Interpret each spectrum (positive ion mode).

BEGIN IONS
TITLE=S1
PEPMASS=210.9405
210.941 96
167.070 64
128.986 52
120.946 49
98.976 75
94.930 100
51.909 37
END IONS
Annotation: Reads as inorganic or metal-containing ion. (p = 0.65). CE 27.5.

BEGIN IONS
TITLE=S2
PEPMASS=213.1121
213.111 2 C11H17O4+ precursor
195.101 14 C11H15O3+
193.062 2
189.127 2
180.078 3
177.007 12
167.070 100 C9H11O3+
163.075 26 C10H11O2+
158.997 8
154.062 3
152.047 3
151.039 2
147.117 4
145.101 3
135.081 17 C9H11O+
134.997 6
124.052 3
123.044 6 C7H7O2+
120.057 3
119.086 3
116.986 18
115.054 4 C9H7+
107.086 4
107.050 56 C7H7O+
105.070 9 C8H9+
103.055 7 C8H7+
98.976 23
97.029 2
95.050 3
91.055 5 C7H7+
85.029 4
79.055 9 C6H7+
78.047 2
70.066 2
69.034 2
56.966 5
END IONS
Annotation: [M+H]+ of C11H16O4; best candidate, uncertain: 4-(3-hydroxypropyl)-2,6-dimethoxyphenol, COc1cc(CCCO)cc(OC)c1O. Class: Phenols. (p = 0.64). CE 27.5.
Structure candidates for C11H16O4 [M+H]+, most likely first: 4-(3-hydroxypropyl)-2,6-dimethoxyphenol, COc1cc(CCCO)cc(OC)c1O: 64%; other: 36%

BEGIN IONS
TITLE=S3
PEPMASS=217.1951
217.195 100 C16H25+ precursor
175.148 15 C13H19+
173.081 49
171.117 43
161.133 46 C12H17+
155.070 96
147.117 35 C11H15+
145.101 16 C11H13+
143.086 22
135.117 12 C10H15+
133.101 33 C10H13+
131.086 12 C10H11+
129.070 13
129.055 27
127.076 10
123.117 21 C9H15+
121.101 31 C9H13+
119.086 56 C9H11+
117.070 9 C9H9+
113.060 11
111.044 65
109.102 38 C8H13+
107.086 33 C8H11+
105.070 52 C8H9+
101.060 19
95.086 41 C7H11+
93.070 22 C7H9+
91.055 25 C7H7+
89.060 11
83.086 9 C6H11+
83.050 54
81.071 42 C6H9+
79.055 13 C6H7+
69.071 19 C5H9+
67.055 29 C5H7+
55.055 51 C4H7+
END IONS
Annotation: Tentative composition C16H25+. (p = 0.81). CE 27.5.

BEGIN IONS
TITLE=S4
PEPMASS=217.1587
217.159 85 C15H21O+ precursor
199.148 26 C15H19+
173.132 10 C13H17+
173.081 55
171.117 41 C13H15+
161.096 20 C11H13O+
159.117 11 C12H15+
157.101 19 C12H13+
155.070 100
145.101 18 C11H13+
143.086 26 C11H11+
133.101 20 C10H13+
131.086 17 C10H11+
129.070 14 C10H9+
129.055 27
127.076 10
123.081 15 C8H11O+
121.101 74 C9H13+
119.086 33 C9H11+
117.070 10 C9H9+
111.044 68
109.102 15 C8H13+
109.065 14 C7H9O+
107.086 18 C8H11+
105.070 54 C8H9+
101.060 23
95.086 22 C7H11+
95.050 37 C6H7O+
93.070 25 C7H9+
91.055 22 C7H7+
83.050 58 C5H7O+
81.071 18 C6H9+
79.055 13 C6H7+
69.071 12 C5H9+
67.055 15 C5H7+
55.055 43 C4H7+
END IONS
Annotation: Ion formula C15H21O+; adduct and structure open. (p = 1.00). CE 27.5.

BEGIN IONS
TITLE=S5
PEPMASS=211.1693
211.170 12 C13H23O2+ precursor
205.988 19
196.125 16
193.123 9
179.143 43 C12H19O+
169.101 17
163.977 9
161.133 63 C12H17+
155.086 11
137.132 18 C10H17+
135.117 27 C10H15+
133.101 23 C10H13+
121.101 15 C9H13+
119.086 45
109.102 27 C8H13+
109.065 9 C7H9O+
107.086 19 C8H11+
105.070 35 C8H9+
99.081 10 C6H11O+
98.985 14
97.065 19 C6H9O+
95.086 100 C7H11+
95.049 12 C6H7O+
93.071 25 C7H9+
91.055 36 C7H7+
85.065 10 C5H9O+
83.086 17 C6H11+
83.050 19 C5H7O+
81.071 85 C6H9+
81.034 20 C5H5O+
79.055 23 C6H7+
69.071 30 C5H9+
67.055 39 C5H7+
57.071 9 C4H9+
56.966 17
55.055 36 C4H7+
END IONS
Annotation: Tentatively the lipid FA 12:2 methyl ester (C13H22O2, [M+H]+). (p = 0.51). CE 27.5.

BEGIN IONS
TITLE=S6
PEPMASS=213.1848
213.185 12 C13H25O2+ precursor
195.174 27 C13H23O+
177.164 24 C13H21+
177.007 8
167.070 35
163.075 9
153.127 12 C10H17O+
148.974 9
135.117 19 C10H15+
135.080 10
134.997 12
127.039 15
125.096 8 C8H13O+
123.117 13 C9H15+
121.101 42
116.986 17
109.101 100 C8H13+
109.029 8
107.086 28 C8H11+
107.050 21
98.976 10
97.065 9 C6H9O+
95.086 30 C7H11+
95.050 10 C6H7O+
93.070 29 C7H9+
91.055 10 C7H7+
85.065 17 C5H9O+
83.086 12 C6H11+
81.071 52 C6H9+
81.034 8 C5H5O+
79.055 21 C6H7+
71.050 48 C4H7O+
69.071 24 C5H9+
67.055 46 C5H7+
56.966 9
55.055 18 C4H7+
END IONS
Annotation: Likely formula C13H24O2 ([M+H]+, ion C13H25O2+). (p = 0.85). CE 27.5.

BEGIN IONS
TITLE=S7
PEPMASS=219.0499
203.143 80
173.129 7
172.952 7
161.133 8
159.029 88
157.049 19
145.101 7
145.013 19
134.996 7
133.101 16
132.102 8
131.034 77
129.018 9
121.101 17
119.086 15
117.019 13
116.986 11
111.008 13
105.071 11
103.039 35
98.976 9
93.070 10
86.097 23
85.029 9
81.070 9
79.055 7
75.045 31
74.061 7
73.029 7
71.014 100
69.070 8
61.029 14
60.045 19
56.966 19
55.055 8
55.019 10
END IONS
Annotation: Mass differences fit C2H4O2 to 159.029. Small ions: 159.029 C6H7O5+, 131.034 C5H7O4+, 129.018 C5H5O4+, 117.019 C4H5O4+, 105.071 C8H9+, 103.039 C4H7O3+, 85.029 C4H5O2+, 81.070 C6H9+. CE 27.5.

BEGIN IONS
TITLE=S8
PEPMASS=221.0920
221.092 21 C11H13N2O3+ precursor
204.065 10 C11H10NO3+
203.071 2
186.055 4 C11H8NO2+
176.090 2
176.071 2
175.087 100 C10H11N2O+
162.055 6 C9H8NO2+
160.076 1
159.064 2
158.060 88 C10H8NO+
157.076 25 C10H9N2+
148.075 3
146.060 2
137.060 1
135.081 1
134.060 3
132.044 43 C8H6NO+
130.065 64 C9H8N+
129.070 2
120.081 1
119.086 1
115.055 2
111.081 1
109.101 1
107.086 1
105.070 1
97.029 1
95.086 1
94.066 4 C6H8N+
91.055 2
82.029 2
81.070 2
70.881 1
69.071 1
56.965 2
END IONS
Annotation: [M+H]+ of C11H12N2O3; best candidate, uncertain: Oxindolylalanine, NC(CC1C(=O)Nc2ccccc21)C(=O)O. (p = 0.63). CE 27.5.
Structure candidates for C11H12N2O3 [M+H]+, most likely first: Oxindolylalanine, NC(CC1C(=O)Nc2ccccc21)C(=O)O: 63%; O=C(O)C1CC2c3ccccc3NOC2N1: 4%; 2-(3-amino-2-oxo-3,4-dihydro-1H-quinolin-4-yl)acetic acid, NC1C(=O)Nc2ccccc2C1CC(=O)O: 4%; O=C(O)C1CC2(O)c3ccccc3NC2N1: 3%; other: 26%

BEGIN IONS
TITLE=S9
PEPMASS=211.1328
211.133 23 C12H19O3+ precursor
193.122 17 C12H17O2+
175.111 12 C12H15O+
157.101 7 C12H13+
147.117 11 C11H15+
133.101 17 C10H13+
131.085 9 C10H11+
129.070 7 C10H9+
127.075 10 C7H11O2+
123.081 7 C8H11O+
121.101 9 C9H13+
119.086 19 C9H11+
111.081 7 C7H11O+
111.045 11 C6H7O2+
109.102 9 C8H13+
109.065 14 C7H9O+
107.086 11 C8H11+
105.070 20 C8H9+
97.065 100 C6H9O+
95.086 18 C7H11+
95.050 17 C6H7O+
93.071 15 C7H9+
91.055 21 C7H7+
85.065 9 C5H9O+
83.086 16 C6H11+
83.050 22 C5H7O+
81.071 46 C6H9+
81.034 33 C5H5O+
79.055 23 C6H7+
71.050 17 C4H7O+
69.071 15 C5H9+
69.034 8 C4H5O+
67.055 28 C5H7+
56.966 6
55.055 23 C4H7+
55.019 30 C3H3O+
END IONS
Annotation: Likely formula C12H18O3 ([M+H]+, ion C12H19O3+). (p = 0.73). CE 27.5.

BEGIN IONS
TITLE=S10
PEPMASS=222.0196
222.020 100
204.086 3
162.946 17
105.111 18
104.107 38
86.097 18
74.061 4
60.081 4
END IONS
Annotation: Tentative composition C5H13KNO4S+. This spectrum alone may not be enough to confirm it. CE 27.5.

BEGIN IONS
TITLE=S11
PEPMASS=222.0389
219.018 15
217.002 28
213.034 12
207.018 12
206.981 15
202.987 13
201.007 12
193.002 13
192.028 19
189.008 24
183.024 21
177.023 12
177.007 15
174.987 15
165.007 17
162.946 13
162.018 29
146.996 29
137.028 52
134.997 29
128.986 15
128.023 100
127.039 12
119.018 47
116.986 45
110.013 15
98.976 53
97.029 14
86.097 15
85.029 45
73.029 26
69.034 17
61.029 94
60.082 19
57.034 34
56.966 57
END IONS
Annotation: Mass differences fit CH2O to 192.028, C2H4O2 to 162.018. Small ions: 127.039 C6H7O3+, 97.029 C5H5O2+, 85.029 C4H5O2+. Commonly read as 85.029 (the acylcarnitine marker), though other structures fit. CE 27.5.

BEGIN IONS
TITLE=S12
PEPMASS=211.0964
211.096 19 C11H15O4+ precursor
205.989 1
196.125 1
181.101 1
179.143 1
169.102 2
161.133 2
137.096 2
135.118 2
133.102 1
127.039 26 C6H7O3+
123.080 1
119.086 2
109.102 2
109.029 5 C6H5O2+
107.085 1
105.070 1
99.044 5 C5H7O2+
97.029 1
95.086 4 C7H11+
93.071 1
91.055 1
85.065 64 C5H9O+
83.086 1
83.050 1
81.071 3
81.034 5 C5H5O+
79.056 1
71.050 2
69.071 2
67.055 1
67.019 10 C4H3O+
57.071 100 C4H9+
55.055 2
53.039 1
END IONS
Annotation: Likely formula C11H14O4 ([M+H]+, ion C11H15O4+). (p = 0.84). CE 27.5.
Structure candidates for C11H14O4 [M+H]+, most likely first: 4-Hydroxy-6-(4-methyl-2-oxopentyl)-2H-pyran-2-one, CC(C)CC(=O)Cc1cc(O)cc(=O)o1: 10%; other: 90%

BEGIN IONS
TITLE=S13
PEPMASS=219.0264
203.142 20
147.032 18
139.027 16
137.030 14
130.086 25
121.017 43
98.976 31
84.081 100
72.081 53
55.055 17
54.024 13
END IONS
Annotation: No annotation. CE 27.5.

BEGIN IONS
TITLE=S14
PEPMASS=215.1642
197.153 9
179.143 25 C12H19O+
161.133 64 C12H17+
159.117 3
150.969 14
137.133 17 C10H17+
135.117 15 C10H15+
133.101 23 C10H13+
132.958 3
131.086 3
130.123 3
123.081 6
121.101 9 C9H13+
119.086 36 C9H11+
113.096 3
111.081 4 C7H11O+
109.101 8 C8H13+
109.065 4
107.086 10 C8H11+
105.070 23 C8H9+
99.081 9 C6H11O+
97.102 9 C7H13+
97.065 22 C6H9O+
95.086 100 C7H11+
93.070 20 C7H9+
91.055 19 C7H7+
85.065 22 C5H9O+
83.086 14 C6H11+
83.050 5 C5H7O+
81.071 70 C6H9+
79.055 16 C6H7+
71.050 14 C4H7O+
69.071 24 C5H9+
67.055 34 C5H7+
57.034 4 C3H5O+
55.055 25 C4H7+
END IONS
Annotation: Likely formula C12H22O3 ([M+H]+, ion C12H23O3+). (p = 0.86). CE 27.5.

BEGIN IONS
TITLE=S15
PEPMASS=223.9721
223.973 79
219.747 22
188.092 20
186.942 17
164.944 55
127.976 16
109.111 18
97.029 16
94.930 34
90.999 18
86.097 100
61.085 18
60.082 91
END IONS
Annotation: Mass differences fit C5H7NO3 to 94.930. CE 27.5.

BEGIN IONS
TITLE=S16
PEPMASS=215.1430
215.143 100 C15H19O+ precursor
209.982 8
200.120 9 C14H16O+•
197.133 30 C15H17+
191.972 13
187.148 8 C14H19+
185.096 5 C13H13O+
182.109 18 C14H14+•
173.133 27 C13H17+
173.096 11 C12H13O+
173.023 4
172.125 9 C13H16+•
171.117 10 C13H15+
169.101 10 C13H13+
167.972 4
167.086 9 C13H11+
159.117 4 C12H15+
159.081 9 C11H11O+
158.109 10 C12H14+•
157.101 44 C12H13+
156.093 11 C12H12+•
155.086 6 C12H11+
150.969 49
145.101 19 C11H13+
143.086 13 C11H11+
142.078 12 C11H10+•
141.070 4 C11H9+
132.958 13
131.086 18 C10H11+
129.070 5 C10H9+
119.086 6 C9H11+
105.070 7 C8H9+
93.071 5 C7H9+
91.055 6 C7H7+
90.948 7
72.938 5
END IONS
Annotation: Ion formula C15H19O+; adduct and structure open. (p = 1.00). CE 27.5.

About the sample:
Source given for the study: Taraxacum mongolicum
MS platform: Q Exactive
Title: Reference metabolome of Taraxacum mongolicum, several tissues, redundant spectra removed
